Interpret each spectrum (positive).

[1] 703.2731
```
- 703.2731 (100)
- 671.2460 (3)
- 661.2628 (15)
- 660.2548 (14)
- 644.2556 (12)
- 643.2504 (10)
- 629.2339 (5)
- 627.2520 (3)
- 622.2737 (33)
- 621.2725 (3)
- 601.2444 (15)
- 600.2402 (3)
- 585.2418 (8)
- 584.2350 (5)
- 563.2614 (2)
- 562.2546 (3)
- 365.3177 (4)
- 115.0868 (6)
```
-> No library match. No confident formula. Precursor loses C2H2O to 661.2628, C2H4O2 to 643.2504. Small ions: 115.0868 C5H11N2O+. tR 467 s.

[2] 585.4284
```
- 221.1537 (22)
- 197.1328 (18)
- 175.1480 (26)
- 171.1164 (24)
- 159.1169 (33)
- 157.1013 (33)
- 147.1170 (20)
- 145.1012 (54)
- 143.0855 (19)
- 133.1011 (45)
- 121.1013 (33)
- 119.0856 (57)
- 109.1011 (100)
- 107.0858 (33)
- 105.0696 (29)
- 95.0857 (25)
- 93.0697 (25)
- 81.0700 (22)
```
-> [M+H]+ of C40H56O3; a weak lead is Antheraxanthin, CC(C=CC=C(C)C=CC1=C(C)CC(O)CC1(C)C)=CC=CC=C(C)C=CC=C(C)C=CC12OC1(C)CC(O)CC2(C)C or something close to it. tR 508 s.
Chance of each structure for C40H56O3 [M+H]+: 30% capsanthin, CC(C=CC=C(C)C=CC(=O)C1(C)CC(O)CC1(C)C)=CC=CC=C(C)C=CC=C(C)C=CC1=C(C)CC(O)CC1(C)C | 26% Antheraxanthin, CC(C=CC=C(C)C=CC1=C(C)CC(O)CC1(C)C)=CC=CC=C(C)C=CC=C(C)C=CC12OC1(C)CC(O)CC2(C)C | 6% CC(=O)CCCC(C)(C)C(=O)C=CC(C)=CC=CC(C)=CC=CC=C(C)C=CC=C(C)C=CC12OC1(C)CCCC2(C)C | 38% something else

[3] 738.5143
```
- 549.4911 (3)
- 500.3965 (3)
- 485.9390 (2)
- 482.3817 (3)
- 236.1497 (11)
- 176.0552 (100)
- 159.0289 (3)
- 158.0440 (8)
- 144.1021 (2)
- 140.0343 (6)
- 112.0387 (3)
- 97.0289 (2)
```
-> Peaks explained: 236.1497 C10H22NO5+, 176.0552 C6H10NO5+, 158.0440 C6H8NO4+, 140.0343 C6H6NO3+. Best ion formula, uncertain: C41H72NO10+. tR 432 s.

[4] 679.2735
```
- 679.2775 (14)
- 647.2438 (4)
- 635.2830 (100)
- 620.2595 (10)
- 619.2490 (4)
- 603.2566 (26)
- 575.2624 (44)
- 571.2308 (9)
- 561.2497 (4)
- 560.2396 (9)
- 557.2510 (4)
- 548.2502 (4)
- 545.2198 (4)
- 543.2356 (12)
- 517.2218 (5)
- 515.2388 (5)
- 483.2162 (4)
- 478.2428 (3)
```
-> Fragments: 635.2830 C35H40N4NaO6+, 603.2566 C34H36N4NaO5+. Best ion formula, uncertain: C36H40N4NaO8+. tR 481 s.
Chance of each structure for C36H40N4O8 [M+Na]+: 8% Cc1c2[nH]c(c1CCC(=O)O)C=c1[nH]c(c(CCC(=O)O)c1C)=Cc1[nH]c(c(CCC(=O)O)c1C)C=c1[nH]c(c(CCC(=O)O)c1C)=C2 | 4% CCc1c(C)c2cc3[nH]c(cc4nc(c(CC(=O)OC)c5nc(cc1[nH]2)C(C)=C5C(=O)OC)C(CCC(=O)OC)C4C)c(C)c3C(=O)O | 88% something else

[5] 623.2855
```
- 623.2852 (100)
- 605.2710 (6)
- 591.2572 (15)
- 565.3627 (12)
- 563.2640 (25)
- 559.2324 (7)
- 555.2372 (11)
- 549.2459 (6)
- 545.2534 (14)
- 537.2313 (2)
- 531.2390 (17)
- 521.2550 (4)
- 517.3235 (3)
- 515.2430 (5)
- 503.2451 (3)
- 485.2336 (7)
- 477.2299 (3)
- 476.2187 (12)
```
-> Likely formula C36H38N4O6 ([M+H]+, ion C36H39N4O6+). This scan alone may not settle the call. tR 454 s.
Chance of each structure for C36H38N4O6 [M+H]+: 16% COC(=O)CCC1=C(C)C2=NC1=CC1=NC(=CC3=NC(=Cc4[nH]c(c(=C(C)O)c4C)=C2)C(C(C)=O)=C3C)C(C)=C1CCC(=O)OC | 6% CC=C1c2cc3[nH]c4c(c3C)C(=O)C(C(=O)OC)c4c3nc(cc4[nH]c(cc(n2)C1C)c(C(C)=O)c4C)C(C)C3CCC(=O)OC | 4% COC(=O)CCC1=C(C)c2cc3nc(cc4[nH]c(cc5[nH]c(cc1n2)c(CCC(=O)OC)c5C)c(CC=O)c4C)C(CC=O)=C3C | 74% something else

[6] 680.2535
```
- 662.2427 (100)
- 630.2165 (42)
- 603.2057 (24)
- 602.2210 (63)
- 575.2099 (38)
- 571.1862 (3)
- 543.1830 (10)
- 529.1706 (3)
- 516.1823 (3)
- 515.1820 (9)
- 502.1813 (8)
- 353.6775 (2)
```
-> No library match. Ranked ion formulas (unconfirmed): C30H43NNaO15+ 0.72. If right, neutral C30H43NO15, [M+Na]+. Precursor loses H2O to 662.2427. tR 498 s.

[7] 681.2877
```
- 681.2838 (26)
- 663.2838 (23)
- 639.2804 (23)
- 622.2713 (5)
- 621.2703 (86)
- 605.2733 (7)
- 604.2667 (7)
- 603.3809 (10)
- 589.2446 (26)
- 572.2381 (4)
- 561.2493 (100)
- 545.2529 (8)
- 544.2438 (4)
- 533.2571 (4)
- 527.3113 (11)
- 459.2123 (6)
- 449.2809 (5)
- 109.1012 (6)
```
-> Best ion formula, uncertain: C35H46NaO12+. tR 467 s.

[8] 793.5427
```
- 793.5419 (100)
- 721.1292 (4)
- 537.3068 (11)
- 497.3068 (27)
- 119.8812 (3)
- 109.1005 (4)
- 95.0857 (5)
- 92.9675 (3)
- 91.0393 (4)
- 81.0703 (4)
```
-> Best ion formula, uncertain: C43H78NaO11+. tR 568 s.

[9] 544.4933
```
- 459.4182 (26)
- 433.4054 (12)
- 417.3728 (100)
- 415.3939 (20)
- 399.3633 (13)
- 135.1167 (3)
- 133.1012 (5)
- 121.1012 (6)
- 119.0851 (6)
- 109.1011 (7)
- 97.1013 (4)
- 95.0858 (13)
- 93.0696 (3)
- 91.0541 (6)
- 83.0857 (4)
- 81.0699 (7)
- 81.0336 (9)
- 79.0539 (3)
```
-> Peaks explained: 459.4182 C31H55O2+, 415.3939 C29H51O+, 95.0858 C7H11+. Likely formula C32H62O5 ([M+NH4]+, ion C32H66NO5+). Some main peaks are unassigned, so the spectrum may be mixed. tR 487 s.

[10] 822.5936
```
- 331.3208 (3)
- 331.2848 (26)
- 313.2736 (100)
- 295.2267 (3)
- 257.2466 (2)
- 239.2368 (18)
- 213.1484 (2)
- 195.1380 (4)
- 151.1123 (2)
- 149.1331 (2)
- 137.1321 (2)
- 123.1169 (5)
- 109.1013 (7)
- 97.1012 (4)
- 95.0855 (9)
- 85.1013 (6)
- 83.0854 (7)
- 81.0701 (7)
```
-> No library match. No confident formula. Small ions: 109.1013 C8H13+, 95.0855 C7H11+, 81.0701 C6H9+. tR 411 s.

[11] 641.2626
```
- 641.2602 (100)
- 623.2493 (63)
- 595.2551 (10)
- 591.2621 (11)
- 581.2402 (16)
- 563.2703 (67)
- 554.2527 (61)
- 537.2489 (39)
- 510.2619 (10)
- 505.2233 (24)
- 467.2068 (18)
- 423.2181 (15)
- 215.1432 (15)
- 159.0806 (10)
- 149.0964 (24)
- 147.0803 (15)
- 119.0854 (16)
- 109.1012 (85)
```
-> Best ion formula, uncertain: C35H37N4O8+. tR 414 s.

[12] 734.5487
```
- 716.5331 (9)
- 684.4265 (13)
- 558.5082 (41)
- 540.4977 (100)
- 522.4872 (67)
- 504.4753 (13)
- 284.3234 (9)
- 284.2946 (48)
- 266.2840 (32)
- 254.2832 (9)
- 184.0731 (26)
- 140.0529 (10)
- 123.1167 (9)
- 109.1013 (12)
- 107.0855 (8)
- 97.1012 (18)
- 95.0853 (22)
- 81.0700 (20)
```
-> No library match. Ranked ion formulas (unconfirmed): C43H77NO6P+ 0.59. Small ions: 97.1012 C7H13+, 95.0853 C7H11+, 81.0700 C6H9+. tR 483 s.

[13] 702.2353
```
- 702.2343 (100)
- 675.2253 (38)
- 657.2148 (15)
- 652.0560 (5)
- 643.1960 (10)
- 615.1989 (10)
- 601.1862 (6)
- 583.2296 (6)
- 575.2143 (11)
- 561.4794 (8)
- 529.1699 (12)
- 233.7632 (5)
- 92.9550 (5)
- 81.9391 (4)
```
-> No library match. No confident formula. Precursor loses HCN to 675.2253, CH3NO to 657.2148. tR 497 s.

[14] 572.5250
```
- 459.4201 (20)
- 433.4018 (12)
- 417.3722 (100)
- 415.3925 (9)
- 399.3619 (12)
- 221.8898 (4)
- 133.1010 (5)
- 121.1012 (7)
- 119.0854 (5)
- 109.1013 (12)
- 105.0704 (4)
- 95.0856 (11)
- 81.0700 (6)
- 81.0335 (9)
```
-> Best ion formula, uncertain: C34H70NO5+. This scan alone may not settle the call. Some main peaks are unassigned, so the spectrum may be mixed. tR 539 s.

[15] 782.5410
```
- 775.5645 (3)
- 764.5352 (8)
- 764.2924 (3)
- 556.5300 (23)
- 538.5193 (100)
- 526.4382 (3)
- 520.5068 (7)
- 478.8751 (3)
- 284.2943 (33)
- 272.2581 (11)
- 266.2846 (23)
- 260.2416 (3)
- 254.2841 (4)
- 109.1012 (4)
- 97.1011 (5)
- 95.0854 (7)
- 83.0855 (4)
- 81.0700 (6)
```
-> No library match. No confident formula. Small ions: 95.0854 C7H11+, 81.0700 C6H9+. tR 574 s.

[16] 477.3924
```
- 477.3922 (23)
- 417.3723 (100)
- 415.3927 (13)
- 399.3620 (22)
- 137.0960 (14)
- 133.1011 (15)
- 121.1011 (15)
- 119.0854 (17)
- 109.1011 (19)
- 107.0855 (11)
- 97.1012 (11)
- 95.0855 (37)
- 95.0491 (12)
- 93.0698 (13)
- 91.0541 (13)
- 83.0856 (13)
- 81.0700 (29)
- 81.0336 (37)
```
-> Likely formula C30H52O4 ([M+H]+, ion C30H53O4+). tR 537 s.

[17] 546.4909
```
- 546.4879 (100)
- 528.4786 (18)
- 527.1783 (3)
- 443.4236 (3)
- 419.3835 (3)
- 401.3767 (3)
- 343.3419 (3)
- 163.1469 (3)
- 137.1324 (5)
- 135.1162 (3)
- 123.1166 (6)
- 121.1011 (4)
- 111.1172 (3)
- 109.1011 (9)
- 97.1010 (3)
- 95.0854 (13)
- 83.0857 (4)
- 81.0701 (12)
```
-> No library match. Ranked ion formulas (unconfirmed): C32H68NO3S+ 0.29. Small ions: 109.1011 C8H13+, 95.0854 C7H11+, 81.0701 C6H9+. tR 475 s.

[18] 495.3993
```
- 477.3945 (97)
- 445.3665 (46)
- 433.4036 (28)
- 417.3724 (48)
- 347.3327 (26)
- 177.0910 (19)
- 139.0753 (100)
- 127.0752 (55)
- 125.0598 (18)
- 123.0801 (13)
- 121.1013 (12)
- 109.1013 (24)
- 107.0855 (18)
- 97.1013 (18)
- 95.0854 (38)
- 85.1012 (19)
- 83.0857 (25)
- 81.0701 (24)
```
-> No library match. No confident formula. Small ions: 127.0752 C7H11O2+, 95.0854 C7H11+, 83.0857 C6H11+. tR 538 s.

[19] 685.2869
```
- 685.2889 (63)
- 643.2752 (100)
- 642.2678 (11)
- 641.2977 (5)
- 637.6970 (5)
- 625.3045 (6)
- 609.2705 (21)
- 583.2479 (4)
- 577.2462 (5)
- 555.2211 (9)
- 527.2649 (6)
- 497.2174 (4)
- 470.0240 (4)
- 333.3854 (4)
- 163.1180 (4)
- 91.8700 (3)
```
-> Best ion formula, uncertain: C37H41N4O9+. Another ion of the same compound would help confirm this. tR 459 s.

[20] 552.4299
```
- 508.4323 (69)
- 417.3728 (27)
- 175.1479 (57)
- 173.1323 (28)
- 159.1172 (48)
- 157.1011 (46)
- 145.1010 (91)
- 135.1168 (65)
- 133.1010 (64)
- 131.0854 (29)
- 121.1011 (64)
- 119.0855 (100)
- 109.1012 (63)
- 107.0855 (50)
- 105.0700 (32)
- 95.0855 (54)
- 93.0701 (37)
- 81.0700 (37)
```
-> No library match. No confident formula. Small ions: 145.1010 C11H13+, 135.1168 C10H15+, 119.0855 C9H11+. tR 541 s.

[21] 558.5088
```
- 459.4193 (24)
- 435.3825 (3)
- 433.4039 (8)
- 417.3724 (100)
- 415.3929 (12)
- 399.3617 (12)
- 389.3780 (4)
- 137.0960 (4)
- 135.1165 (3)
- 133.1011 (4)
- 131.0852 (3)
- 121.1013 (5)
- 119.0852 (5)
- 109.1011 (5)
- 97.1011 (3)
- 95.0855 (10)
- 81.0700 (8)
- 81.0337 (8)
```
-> Best ion formula, uncertain: C33H68NO5+. This scan alone may not settle the call. Some main peaks are unassigned, so the spectrum may be mixed. tR 538 s.

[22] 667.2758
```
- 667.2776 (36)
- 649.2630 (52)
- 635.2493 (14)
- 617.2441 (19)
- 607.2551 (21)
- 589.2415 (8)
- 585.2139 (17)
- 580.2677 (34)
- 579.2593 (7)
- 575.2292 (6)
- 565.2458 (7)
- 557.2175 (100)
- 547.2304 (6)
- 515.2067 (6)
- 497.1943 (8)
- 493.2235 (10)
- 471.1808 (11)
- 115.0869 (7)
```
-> Likely formula C37H38N4O8 ([M+H]+, ion C37H39N4O8+). tR 455 s.

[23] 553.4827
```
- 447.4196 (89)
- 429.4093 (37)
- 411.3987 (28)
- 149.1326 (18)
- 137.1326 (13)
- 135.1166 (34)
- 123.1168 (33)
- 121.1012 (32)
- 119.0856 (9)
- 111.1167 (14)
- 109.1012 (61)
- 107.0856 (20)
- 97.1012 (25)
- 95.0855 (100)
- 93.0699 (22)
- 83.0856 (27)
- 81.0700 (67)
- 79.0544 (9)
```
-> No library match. Ranked ion formulas (unconfirmed): C34H65O5+ 0.81. If right, neutral C34H64O5, [M+H]+. Small ions: 109.1012 C8H13+, 95.0855 C7H11+, 81.0700 C6H9+. tR 608 s.

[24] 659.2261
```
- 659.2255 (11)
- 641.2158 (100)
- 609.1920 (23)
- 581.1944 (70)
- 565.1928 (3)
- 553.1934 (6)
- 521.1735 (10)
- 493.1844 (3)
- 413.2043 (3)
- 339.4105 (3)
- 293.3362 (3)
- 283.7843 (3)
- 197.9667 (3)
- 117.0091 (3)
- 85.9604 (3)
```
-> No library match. Ranked ion formulas (unconfirmed): C32H39N2O11S+ 0.50. Precursor loses H2O to 641.2158. tR 495 s.

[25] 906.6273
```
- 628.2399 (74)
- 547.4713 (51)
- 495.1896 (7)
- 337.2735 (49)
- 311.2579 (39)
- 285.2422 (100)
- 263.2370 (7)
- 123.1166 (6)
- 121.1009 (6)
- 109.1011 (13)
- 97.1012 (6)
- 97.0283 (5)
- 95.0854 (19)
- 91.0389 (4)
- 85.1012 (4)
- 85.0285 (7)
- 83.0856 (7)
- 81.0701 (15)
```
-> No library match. No confident formula. Small ions: 109.1011 C8H13+, 95.0854 C7H11+, 81.0701 C6H9+. tR 577 s.

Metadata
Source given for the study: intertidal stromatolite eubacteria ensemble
Instrument: Q Exactive
Preparation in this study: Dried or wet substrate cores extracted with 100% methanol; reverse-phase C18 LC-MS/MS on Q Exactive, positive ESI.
Setting: Middle of pool
Material: stromatolite substrate core
Method: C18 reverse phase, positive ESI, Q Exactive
Core depth: middle
Time: day 2
Extract: methanol (100%)
Dataset: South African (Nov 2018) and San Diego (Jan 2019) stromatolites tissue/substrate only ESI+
